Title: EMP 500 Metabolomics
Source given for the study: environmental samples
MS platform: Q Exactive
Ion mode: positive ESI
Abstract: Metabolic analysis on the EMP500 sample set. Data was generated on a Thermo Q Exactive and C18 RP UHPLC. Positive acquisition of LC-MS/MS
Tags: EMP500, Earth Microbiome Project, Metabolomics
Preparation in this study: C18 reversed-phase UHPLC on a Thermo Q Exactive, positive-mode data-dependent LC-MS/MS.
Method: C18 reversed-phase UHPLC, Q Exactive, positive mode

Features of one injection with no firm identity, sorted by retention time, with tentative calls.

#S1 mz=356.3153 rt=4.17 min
69.070 2
71.086 3
73.029 68 C3H5O2+
80.948 3
81.070 5 C6H9+
82.029 3
82.945 3
86.097 12 C5H12N+
87.044 5 C4H7O2+
89.060 61
90.977 5
100.112 72 C6H14N+
105.070 2
109.102 2
123.117 14 C9H15+
133.086 33
135.118 2
145.990 3
169.123 10 C10H17O2+
172.197 2
177.051 2
177.113 5
283.175 12
309.901 3
351.239 3
356.316 100 C21H42NO3+ (precursor)
-> Likely formula C21H41NO3 ([M+H]+, ion C21H42NO3+).

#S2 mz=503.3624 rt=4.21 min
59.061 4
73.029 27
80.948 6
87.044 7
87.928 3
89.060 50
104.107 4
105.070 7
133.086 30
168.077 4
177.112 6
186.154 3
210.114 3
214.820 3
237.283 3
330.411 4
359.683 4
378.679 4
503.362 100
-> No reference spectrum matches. No confident formula. Small ions: 133.086 C6H13O3+, 105.070 C8H9+, 104.107 C5H14NO+, 89.060 C4H9O2+, 87.044 C4H7O2+, 73.029 C3H5O2+, 59.061 C2H7N2+. Commonly read as 133.086 (polyethylene glycol unit), 89.060 (polyethylene glycol unit), though other structures fit.

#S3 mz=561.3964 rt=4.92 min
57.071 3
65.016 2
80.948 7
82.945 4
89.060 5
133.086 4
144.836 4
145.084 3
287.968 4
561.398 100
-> Ion formula probably C28H58NaO9+.

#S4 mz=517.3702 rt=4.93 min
57.070 3 C4H9+
58.069 2
60.049 2
71.086 2 C5H11+
80.948 8
87.044 2 C4H7O2+
89.060 17 C4H9O2+
133.086 8 C6H13O3+
222.972 2
273.930 2
517.371 100 C26H54NaO8+ (precursor)
-> [M+Na]+ of C26H54O8; probably Dodecylheptaglycol, CCCCCCCCCCCCOCCOCCOCCOCCOCCOCCOCCO or a near isomer.
Chance of each structure for C26H54O8 [M+Na]+: 0.70 Dodecylheptaglycol, CCCCCCCCCCCCOCCOCCOCCOCCOCCOCCOCCO; 0.30 not listed

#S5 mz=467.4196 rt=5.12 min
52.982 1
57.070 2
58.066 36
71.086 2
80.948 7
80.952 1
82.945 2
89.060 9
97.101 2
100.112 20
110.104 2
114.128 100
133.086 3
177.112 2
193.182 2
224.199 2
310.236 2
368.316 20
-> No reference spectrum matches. Formula candidates: C28H55N2O3+ 0.89. Top candidate: [M+H]+ of C28H54N2O3. Assuming C28H55N2O3+: peaks explained: 368.316 C22H42NO3+, 114.128 C7H16N+, 100.112 C6H14N+, 58.066 C3H8N+.

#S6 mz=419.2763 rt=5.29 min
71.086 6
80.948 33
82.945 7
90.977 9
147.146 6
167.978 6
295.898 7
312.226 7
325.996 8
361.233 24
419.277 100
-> Composition C23H40NaO5+; not identified further. This scan alone may not settle the call.

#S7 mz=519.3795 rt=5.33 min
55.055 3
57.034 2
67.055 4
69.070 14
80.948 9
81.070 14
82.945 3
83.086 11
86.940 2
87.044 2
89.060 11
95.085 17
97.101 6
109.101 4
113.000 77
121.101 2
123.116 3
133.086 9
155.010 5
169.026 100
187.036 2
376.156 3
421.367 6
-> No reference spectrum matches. Formula candidates: C28H56O6P+ 0.58. Top candidate: [M+H]+ of C28H55O6P. Assuming C28H56O6P+: assigned ions: 421.367 C27H49O3+, 169.026 C4H10O5P+, 155.010 C3H8O5P+, 113.000 CH6O4P+, 109.101 C8H13+, 97.101 C7H13+, 95.085 C7H11+, 83.086 C6H11+, 81.070 C6H9+, 69.070 C5H9+, 67.055 C5H7+.

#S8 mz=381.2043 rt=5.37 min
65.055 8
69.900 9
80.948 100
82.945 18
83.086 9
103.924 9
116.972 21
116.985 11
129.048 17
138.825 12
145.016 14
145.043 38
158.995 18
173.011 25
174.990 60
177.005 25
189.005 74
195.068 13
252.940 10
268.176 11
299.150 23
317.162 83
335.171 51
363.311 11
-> Ion formula probably C22H30NaO4+. Another ion of the same compound would help confirm this. Much of the strong signal is not assigned to this ion.

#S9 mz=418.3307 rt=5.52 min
57.070 36 C4H9+
73.029 3
80.948 9
82.945 5
85.065 20 C5H9O+
89.060 9
108.081 3
134.089 2
152.143 4 C10H18N+
164.143 13 C11H18N+
177.206 2
184.889 5
221.219 3
316.263 100 C21H34NO+
317.267 10
334.273 75 C21H36NO2+ (loss of C5H8O)
335.277 10
341.166 2
418.333 52 C26H44NO3+ (precursor)
-> Likely formula C26H43NO3 ([M+H]+, ion C26H44NO3+).

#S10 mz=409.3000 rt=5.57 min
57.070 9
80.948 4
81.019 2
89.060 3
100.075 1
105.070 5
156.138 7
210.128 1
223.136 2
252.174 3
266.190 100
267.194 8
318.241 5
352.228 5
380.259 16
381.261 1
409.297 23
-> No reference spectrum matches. No confident formula. Small ions: 156.138 C9H18NO+, 57.070 C4H9+.

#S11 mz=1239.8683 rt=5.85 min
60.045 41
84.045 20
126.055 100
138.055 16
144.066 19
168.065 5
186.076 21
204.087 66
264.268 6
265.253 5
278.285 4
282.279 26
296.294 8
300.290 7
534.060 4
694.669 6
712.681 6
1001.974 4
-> Ion formula probably C78H120NaO10+. Another ion of the same compound would help confirm this. Much of the strong signal is not assigned to this ion.

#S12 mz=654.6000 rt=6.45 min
57.070 6 C4H9+
60.045 100 C2H6NO+
68.101 6
81.070 8 C6H9+
83.085 8 C6H11+
95.085 7 C7H11+
108.080 7 C7H10N+
197.774 8
262.253 81 C18H32N+
280.262 52 C18H34NO+
282.278 9 C18H36NO+
283.280 8
298.274 14 C18H36NO2+
306.273 7
407.267 7
543.706 8
545.412 8
636.591 51 C40H78NO4+ (loss of H2O)
-> A weak lead: Cer 40:1;O4, C40H79NO5, [M+H]+.

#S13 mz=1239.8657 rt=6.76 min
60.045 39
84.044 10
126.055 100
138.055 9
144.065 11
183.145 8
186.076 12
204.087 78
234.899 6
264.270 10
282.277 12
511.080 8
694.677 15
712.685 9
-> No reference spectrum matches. No confident formula. Small ions: 144.065 C6H10NO3+, 84.044 C4H6NO+, 60.045 C2H6NO+.
